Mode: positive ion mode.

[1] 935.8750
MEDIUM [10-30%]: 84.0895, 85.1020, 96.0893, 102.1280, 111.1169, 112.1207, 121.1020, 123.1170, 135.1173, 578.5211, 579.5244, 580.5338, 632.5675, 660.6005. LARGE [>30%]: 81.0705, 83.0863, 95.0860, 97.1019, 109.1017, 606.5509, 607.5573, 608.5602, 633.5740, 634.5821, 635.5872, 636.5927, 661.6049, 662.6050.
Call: Tentative composition C58H115N2O6+. Another ion of the same compound would help confirm this. Elutes at 1025 s. CE 25.
Peak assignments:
  661.6049 = C42H79NO4+•
  634.5821 = C40H76NO4+
  633.5740 = C40H75NO4+•
  580.5338 = C36H70NO4+
  135.1173 = C10H15+
  123.1170 = C9H15+
  121.1020 = C9H13+
  111.1169 = C8H15+
  109.1017 = C8H13+
  102.1280 = C6H16N+
  97.1019 = C7H13+
  95.0860 = C7H11+
  85.1020 = C6H13+
  83.0863 = C6H11+
  81.0705 = C6H9+

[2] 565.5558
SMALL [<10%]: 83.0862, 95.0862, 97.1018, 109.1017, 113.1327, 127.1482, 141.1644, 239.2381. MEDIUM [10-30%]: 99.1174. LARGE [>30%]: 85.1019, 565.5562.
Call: Tentative composition C37H73O3+. This scan alone may not settle the call. Elutes at 1033 s. CE 25.
Peak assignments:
  565.5562 = C37H73O3+ (precursor)
  127.1482 = C9H19+
  113.1327 = C8H17+
  109.1017 = C8H13+
  99.1174 = C7H15+
  97.1018 = C7H13+
  95.0862 = C7H11+
  85.1019 = C6H13+

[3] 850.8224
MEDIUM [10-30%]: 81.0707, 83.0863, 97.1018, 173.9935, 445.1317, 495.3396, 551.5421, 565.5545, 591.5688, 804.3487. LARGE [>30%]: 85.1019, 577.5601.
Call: Tentative composition C54H108NO5+. Elutes at 1028 s. CE 25.
Peak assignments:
  577.5601 = C38H73O3+
  551.5421 = C36H71O3+
  97.1018 = C7H13+
  85.1019 = C6H13+
  83.0863 = C6H11+
  81.0707 = C6H9+

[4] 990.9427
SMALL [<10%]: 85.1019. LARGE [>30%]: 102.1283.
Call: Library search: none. Formula: undetermined. Small ions: 102.1283 C6H16N+, 85.1019 C6H13+. Elutes at 1027 s. CE 25.

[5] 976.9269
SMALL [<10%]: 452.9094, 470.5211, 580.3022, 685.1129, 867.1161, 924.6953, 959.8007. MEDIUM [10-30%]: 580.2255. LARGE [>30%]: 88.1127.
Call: Tentative composition C62H122NO6+. Elutes at 1029 s. CE 25.

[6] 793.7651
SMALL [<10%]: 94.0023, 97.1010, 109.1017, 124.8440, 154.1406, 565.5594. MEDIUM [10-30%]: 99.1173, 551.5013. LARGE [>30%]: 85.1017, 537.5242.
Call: Ion formula C51H101O5+; adduct and structure open. Elutes at 1022 s. CE 25.

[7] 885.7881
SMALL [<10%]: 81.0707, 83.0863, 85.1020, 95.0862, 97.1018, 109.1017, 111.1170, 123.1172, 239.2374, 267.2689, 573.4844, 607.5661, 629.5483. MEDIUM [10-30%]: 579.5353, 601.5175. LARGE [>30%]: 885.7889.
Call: Ion formula C55H106NaO6+; adduct and structure open. Elutes at 1026 s. CE 25.
Peak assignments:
  885.7889 = C55H106NaO6+ (precursor)
  607.5661 = C37H76NaO4+
  579.5353 = C35H72NaO4+
  267.2689 = C18H35O+
  239.2374 = C16H31O+
  123.1172 = C9H15+
  111.1170 = C8H15+
  109.1017 = C8H13+
  97.1018 = C7H13+
  95.0862 = C7H11+
  85.1020 = C6H13+
  83.0863 = C6H11+
  81.0707 = C6H9+

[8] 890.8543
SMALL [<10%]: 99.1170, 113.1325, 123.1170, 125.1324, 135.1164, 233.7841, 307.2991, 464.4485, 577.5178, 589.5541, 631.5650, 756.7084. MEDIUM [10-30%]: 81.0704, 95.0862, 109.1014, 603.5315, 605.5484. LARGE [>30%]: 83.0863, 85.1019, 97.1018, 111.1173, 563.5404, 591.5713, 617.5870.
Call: Ion formula C57H112NO5+; adduct and structure open. Elutes at 1031 s. CE 25.

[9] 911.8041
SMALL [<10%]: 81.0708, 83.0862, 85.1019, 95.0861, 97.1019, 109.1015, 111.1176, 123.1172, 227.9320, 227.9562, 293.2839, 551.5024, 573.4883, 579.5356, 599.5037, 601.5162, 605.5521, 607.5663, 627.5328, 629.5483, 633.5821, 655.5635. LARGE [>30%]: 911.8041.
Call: Tentative composition C57H108NaO6+. Class: Glycerolipids. Elutes at 1025 s. CE 25.
Peak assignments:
  911.8041 = C57H108NaO6+ (precursor)
  633.5821 = C39H78NaO4+
  607.5663 = C37H76NaO4+
  599.5037 = C37H68NaO4+
  573.4883 = C35H66NaO4+
  551.5024 = C33H68NaO4+
  293.2839 = C18H38NaO+
  123.1172 = C9H15+
  111.1176 = C8H15+
  109.1015 = C8H13+
  97.1019 = C7H13+
  95.0861 = C7H11+
  85.1019 = C6H13+
  83.0862 = C6H11+
  81.0708 = C6H9+

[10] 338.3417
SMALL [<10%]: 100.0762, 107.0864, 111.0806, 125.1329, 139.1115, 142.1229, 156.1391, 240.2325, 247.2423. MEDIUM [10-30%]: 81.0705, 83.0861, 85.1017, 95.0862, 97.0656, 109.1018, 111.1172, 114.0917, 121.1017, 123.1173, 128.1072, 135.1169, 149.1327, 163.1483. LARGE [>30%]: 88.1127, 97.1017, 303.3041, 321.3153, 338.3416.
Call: Ion C22H44NO+, likely [M+H]+ of C22H43NO; structure open. Elutes at 1024 s. CE 25.
Peak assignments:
  338.3416 = C22H44NO+ (precursor)
  240.2325 = C15H30NO+
  163.1483 = C12H19+
  156.1391 = C9H18NO+
  149.1327 = C11H17+
  142.1229 = C8H16NO+
  139.1115 = C9H15O+
  135.1169 = C10H15+
  128.1072 = C7H14NO+
  125.1329 = C9H17+
  123.1173 = C9H15+
  121.1017 = C9H13+
  114.0917 = C6H12NO+
  111.1172 = C8H15+
  111.0806 = C7H11O+
  109.1018 = C8H13+
  107.0864 = C8H11+
  100.0762 = C5H10NO+
  97.1017 = C7H13+
  97.0656 = C6H9O+
  95.0862 = C7H11+
  88.1127 = C5H14N+
  85.1017 = C6H13+
  83.0861 = C6H11+
  81.0705 = C6H9+

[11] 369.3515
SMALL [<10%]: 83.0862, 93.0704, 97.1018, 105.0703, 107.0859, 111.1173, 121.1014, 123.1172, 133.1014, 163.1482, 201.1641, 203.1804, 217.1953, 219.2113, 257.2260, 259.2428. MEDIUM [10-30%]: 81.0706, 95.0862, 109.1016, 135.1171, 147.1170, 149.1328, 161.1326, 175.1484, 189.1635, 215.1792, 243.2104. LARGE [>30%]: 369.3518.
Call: Tentatively 5-beta-cholestan-3-beta,6-beta-diol, CC(C)CCCC(C)C1CCC2C3CC(O)C4CC(O)CCC4(C)C3CCC12C or a related isomer (C27H48O2, [M+H-2H2O]+). Elutes at 1028 s. CE 25.
Peak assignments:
  369.3518 = C27H45+ (precursor)
  259.2428 = C19H31+
  219.2113 = C16H27+
  217.1953 = C16H25+
  203.1804 = C15H23+
  201.1641 = C15H21+
  175.1484 = C13H19+
  163.1482 = C12H19+
  161.1326 = C12H17+
  149.1328 = C11H17+
  147.1170 = C11H15+
  135.1171 = C10H15+
  133.1014 = C10H13+
  123.1172 = C9H15+
  121.1014 = C9H13+
  111.1173 = C8H15+
  109.1016 = C8H13+
  107.0859 = C8H11+
  105.0703 = C8H9+
  97.1018 = C7H13+
  95.0862 = C7H11+
  93.0704 = C7H9+
  83.0862 = C6H11+
  81.0706 = C6H9+
Possible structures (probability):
  Cholesterol, CC(C)CCCC(C)C1CCC2C3CC=C4CC(O)CCC4(C)C3CCC12C as [M+H-H2O]+: 0.30
  5-beta-cholestan-3-beta,6-beta-diol, CC(C)CCCC(C)C1CCC2C3CC(O)C4CC(O)CCC4(C)C3CCC12C as [M+H-2H2O]+: 0.05
  something else: 0.65

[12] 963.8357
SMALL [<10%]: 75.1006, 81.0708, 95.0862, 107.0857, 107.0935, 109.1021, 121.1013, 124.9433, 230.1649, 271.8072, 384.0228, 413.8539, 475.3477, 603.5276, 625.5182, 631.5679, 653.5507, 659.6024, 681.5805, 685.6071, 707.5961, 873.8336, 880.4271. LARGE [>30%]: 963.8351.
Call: Ion C61H112NaO6+, likely [M+Na]+ of C61H112O6; structure open. Elutes at 1025 s. CE 25.
Peak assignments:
  963.8351 = C61H112NaO6+ (precursor)
  873.8336 = C57H109O5+
  707.5961 = C45H80NaO4+
  681.5805 = C43H78NaO4+
  659.6024 = C43H79O4+
  653.5507 = C41H74NaO4+
  625.5182 = C39H70NaO4+
  121.1013 = C9H13+
  109.1021 = C8H13+
  107.0857 = C8H11+
  95.0862 = C7H11+
  81.0708 = C6H9+

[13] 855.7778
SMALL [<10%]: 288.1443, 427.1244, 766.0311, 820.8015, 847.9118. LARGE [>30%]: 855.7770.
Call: Tentative composition C54H104NaO5+. Another ion of the same compound would help confirm this. Elutes at 1029 s. CE 25.

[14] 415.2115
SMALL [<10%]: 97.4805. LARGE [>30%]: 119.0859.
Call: Ion formula C24H31O6+; adduct and structure open. Elutes at 1025 s. CE 25.
Peak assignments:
  119.0859 = C9H11+
Possible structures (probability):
  Schizandrin, COc1cc2c(c(OC)c1OC)-c1c(cc(OC)c(OC)c1OC)CC(C)(O)C(C)C2 as [M+H-H2O]+: 0.30
  CCc1ccc(C2OC3COC(c4ccc(CC)cc4)OC3C(C(O)CO)O2)cc1 as [M+H]+: 0.08
  Dimethyldibenzylidene sorbitol, Cc1ccc(C2OC3COC(c4ccc(C)c(C)c4)OC3C(C(O)CO)O2)cc1C as [M+H]+: 0.06
  something else: 0.56

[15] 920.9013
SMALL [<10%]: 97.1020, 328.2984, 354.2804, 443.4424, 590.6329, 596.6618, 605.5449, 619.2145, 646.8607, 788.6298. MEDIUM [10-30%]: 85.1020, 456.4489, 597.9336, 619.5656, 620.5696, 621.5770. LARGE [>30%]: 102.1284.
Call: Tentative composition C59H118NO5+. Elutes at 1022 s. CE 25.
Peak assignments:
  97.1020 = C7H13+
  85.1020 = C6H13+

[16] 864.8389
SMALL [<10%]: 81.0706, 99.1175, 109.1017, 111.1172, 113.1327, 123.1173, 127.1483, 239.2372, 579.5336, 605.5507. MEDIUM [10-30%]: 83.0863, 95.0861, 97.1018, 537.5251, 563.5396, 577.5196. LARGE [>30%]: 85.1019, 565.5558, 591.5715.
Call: Ion formula C55H110NO5+; adduct and structure open. Elutes at 1032 s. CE 25.

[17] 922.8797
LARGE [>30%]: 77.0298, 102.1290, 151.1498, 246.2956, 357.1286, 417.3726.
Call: Tentative composition C58H116NO6+. Elutes at 1027 s. CE 25.

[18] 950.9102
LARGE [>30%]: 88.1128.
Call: Tentative composition C60H120NO6+. Elutes at 1027 s. CE 25.

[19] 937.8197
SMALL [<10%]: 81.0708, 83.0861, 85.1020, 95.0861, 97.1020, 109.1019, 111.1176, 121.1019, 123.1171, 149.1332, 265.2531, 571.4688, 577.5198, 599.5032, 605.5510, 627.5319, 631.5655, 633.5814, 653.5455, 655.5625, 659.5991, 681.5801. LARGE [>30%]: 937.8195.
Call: Tentative composition C59H110NaO6+. Elutes at 1025 s. CE 25.
Peak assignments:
  937.8195 = C59H110NaO6+ (precursor)
  633.5814 = C39H78NaO4+
  631.5655 = C39H76NaO4+
  605.5510 = C37H74NaO4+
  599.5032 = C37H68NaO4+
  577.5198 = C35H70NaO4+
  265.2531 = C18H33O+
  149.1332 = C11H17+
  123.1171 = C9H15+
  121.1019 = C9H13+
  111.1176 = C8H15+
  109.1019 = C8H13+
  97.1020 = C7H13+
  95.0861 = C7H11+
  85.1020 = C6H13+
  83.0861 = C6H11+
  81.0708 = C6H9+

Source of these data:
Sample origin: Homo sapiens
Mass spectrometer: Thermo Q Exactive Orbitrap
Run details: blank or medium control
This injection: material: renal cancer cells; medium: DMEM with 10% fetal bovine serum; strain: RCC4; method: positive ion mode; extract: methanol-chloroform lipid extraction; genotype: control shRNA (shNC)
Study: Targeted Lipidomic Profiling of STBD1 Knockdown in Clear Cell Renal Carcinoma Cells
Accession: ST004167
